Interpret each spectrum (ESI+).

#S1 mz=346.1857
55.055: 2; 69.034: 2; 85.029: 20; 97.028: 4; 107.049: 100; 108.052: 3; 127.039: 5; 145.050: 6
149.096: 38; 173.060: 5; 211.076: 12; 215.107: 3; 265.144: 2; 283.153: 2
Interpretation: [M+NH4]+ of C16H24O7; a weak lead is Rhododendrin, CC(CCc1ccc(O)cc1)OC1OC(CO)C(O)C(O)C1O or something close to it. It comes off at 128 s.
Ranked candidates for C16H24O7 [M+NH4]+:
- Rhododendrin, CC(CCc1ccc(O)cc1)OC1OC(CO)C(O)C(O)C1O, p=70%
- CC(O)CCc1ccc(OC2OC(CO)C(O)C(O)C2O)cc1, p=6%
- not listed, p=24%
Peaks:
- 173.060: C11H9O2+
- 149.096: C10H13O+
- 145.050: C6H9O4+
- 127.039: C6H7O3+
- 107.049: C7H7O+
- 97.028: C5H5O2+
- 85.029: C4H5O2+

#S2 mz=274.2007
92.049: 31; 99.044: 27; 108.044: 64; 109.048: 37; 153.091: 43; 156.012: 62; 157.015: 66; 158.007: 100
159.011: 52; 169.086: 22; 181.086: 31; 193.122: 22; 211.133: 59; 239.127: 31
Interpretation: Ion formula probably C14H28NO4+. This scan alone may not settle the call. Some main peaks are unassigned, so the spectrum may be mixed. It comes off at 128 s.

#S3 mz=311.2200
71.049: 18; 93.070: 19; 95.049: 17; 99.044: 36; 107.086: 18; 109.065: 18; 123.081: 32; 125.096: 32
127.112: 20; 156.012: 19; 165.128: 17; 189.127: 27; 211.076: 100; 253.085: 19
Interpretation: The ion is C18H31O4+. This scan alone may not settle the call. It comes off at 128 s.
Peaks:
- 165.128: C11H17O+
- 127.112: C8H15O+
- 109.065: C7H9O+
- 107.086: C8H11+
- 99.044: C5H7O2+
- 95.049: C6H7O+
- 93.070: C7H9+
- 71.049: C4H7O+

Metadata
Species: Homo sapiens
Instrument: Q Exactive
Study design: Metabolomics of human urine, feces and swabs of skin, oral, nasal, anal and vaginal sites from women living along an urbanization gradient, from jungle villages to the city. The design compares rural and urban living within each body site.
This injection: material: vagina; extract: ethanol-water (9:1); clinical group: healthy; method: C18 positive ESI, Q Exactive
Study: Amerindians UrbanizationGradient
Accession: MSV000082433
